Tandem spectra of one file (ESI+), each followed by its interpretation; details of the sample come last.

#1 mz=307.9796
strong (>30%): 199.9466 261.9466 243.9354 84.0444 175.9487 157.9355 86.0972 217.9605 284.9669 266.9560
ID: Reads as inorganic or metal-containing ion. (p = 0.80). RT = 1.6 min

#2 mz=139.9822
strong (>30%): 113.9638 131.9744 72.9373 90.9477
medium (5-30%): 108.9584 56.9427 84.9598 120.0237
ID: Reads as inorganic or metal-containing ion. (p = 0.80). RT = 1.3 min

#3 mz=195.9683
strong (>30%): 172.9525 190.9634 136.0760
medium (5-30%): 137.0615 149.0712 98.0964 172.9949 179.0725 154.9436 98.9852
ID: Reads as inorganic or metal-containing ion. (p = 0.80). RT = 0.7 min

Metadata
Source: Mus musculus
MS platform: Q-Exactive
Preparation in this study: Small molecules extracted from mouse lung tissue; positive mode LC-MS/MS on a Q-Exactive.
Medium: high-fat diet
Time: 4 weeks
Method: positive mode LC-MS/MS, Q-Exactive
Setting: On counter
Treatment: air control
Genotype: LDLR knockout
Latitude and longitude as deposited: 32.84 N, 117.26 W
Material: lung tissue
Study: Mouse Lung Tissue Extract
Tags: Mouse, Lung
MassIVE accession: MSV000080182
